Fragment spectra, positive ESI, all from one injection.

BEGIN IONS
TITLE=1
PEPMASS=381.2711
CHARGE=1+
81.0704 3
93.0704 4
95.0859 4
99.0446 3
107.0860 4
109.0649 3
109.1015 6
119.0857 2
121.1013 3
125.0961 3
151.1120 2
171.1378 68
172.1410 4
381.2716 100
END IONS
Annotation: Tentative composition C19H38N2NaO4+. Another ion of the same compound would help confirm this. (p = 0.58). Retention time: 4.6 min.
Fragment ions: 81.0704: C6H9+; 93.0704: C7H9+; 95.0859: C7H11+; 99.0446: C5H7O2+; 107.0860: C8H11+; 109.0649: C7H9O+; 109.1015: C8H13+; 125.0961: C8H13O+; 171.1378: C10H19O2+; 381.2716: C19H38N2NaO4+ precursor

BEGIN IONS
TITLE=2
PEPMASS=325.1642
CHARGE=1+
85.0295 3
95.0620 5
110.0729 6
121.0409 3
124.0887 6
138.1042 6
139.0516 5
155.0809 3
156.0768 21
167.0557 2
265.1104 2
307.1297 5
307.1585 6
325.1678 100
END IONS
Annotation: Fragments with one fitting formula: 156.0768 C6H10N3O2+. Retention time: 1.2 min.

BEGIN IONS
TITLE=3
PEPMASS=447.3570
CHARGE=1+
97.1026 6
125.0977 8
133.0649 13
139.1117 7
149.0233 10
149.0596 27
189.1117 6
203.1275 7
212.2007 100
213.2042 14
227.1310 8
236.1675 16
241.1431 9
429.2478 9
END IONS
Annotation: Tentative formulas, best first: C27H47N2O3+ (63% of fragment height). Retention time: 4.3 min.

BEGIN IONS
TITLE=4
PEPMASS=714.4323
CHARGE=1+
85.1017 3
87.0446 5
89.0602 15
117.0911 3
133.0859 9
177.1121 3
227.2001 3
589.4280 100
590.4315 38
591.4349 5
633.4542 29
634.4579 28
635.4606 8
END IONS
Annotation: Fragments with one fitting formula: 133.0859 C6H13O3+, 89.0602 C4H9O2+, 87.0446 C4H7O2+. Tentative formulas, best first: C37H65NO10P+ (94% of fragment height). Retention time: 6.1 min.

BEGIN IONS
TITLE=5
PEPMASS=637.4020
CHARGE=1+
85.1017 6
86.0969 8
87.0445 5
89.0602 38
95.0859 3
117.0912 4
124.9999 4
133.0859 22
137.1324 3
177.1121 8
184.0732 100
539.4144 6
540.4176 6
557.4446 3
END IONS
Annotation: Fragments with one fitting formula: 133.0859 C6H13O3+, 89.0602 C4H9O2+, 86.0969 C5H12N+, 85.1017 C6H13+. Retention time: 5.4 min.

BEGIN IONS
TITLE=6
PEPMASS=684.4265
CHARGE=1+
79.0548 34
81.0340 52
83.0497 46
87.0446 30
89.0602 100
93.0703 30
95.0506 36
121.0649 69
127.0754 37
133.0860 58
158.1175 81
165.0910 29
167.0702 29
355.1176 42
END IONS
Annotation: Fragments with one fitting formula: 133.0860 C6H13O3+, 127.0754 C7H11O2+, 121.0649 C8H9O+, 93.0703 C7H9+, 89.0602 C4H9O2+, 87.0446 C4H7O2+, 83.0497 C5H7O+, 81.0340 C5H5O+, 79.0548 C6H7+. Retention time: 3.7 min.

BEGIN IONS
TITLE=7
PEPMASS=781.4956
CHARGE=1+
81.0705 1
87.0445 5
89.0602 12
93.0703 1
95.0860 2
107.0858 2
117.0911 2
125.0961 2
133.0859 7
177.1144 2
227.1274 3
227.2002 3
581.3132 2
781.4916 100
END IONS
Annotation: Fragments with one fitting formula: 133.0859 C6H13O3+, 125.0961 C8H13O+, 117.0911 C6H13O2+, 107.0858 C8H11+, 95.0860 C7H11+, 93.0703 C7H9+, 89.0602 C4H9O2+, 87.0445 C4H7O2+, 81.0705 C6H9+. Retention time: 5.2 min.

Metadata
Listed for the study as a whole: Homo sapiens, environmental samples
Mass spectrometer: Orbitrap (Q-Exactive)
Preparation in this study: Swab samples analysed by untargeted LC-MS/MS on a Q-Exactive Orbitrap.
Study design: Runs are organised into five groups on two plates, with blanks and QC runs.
Sample metadata: material: swab
Accession: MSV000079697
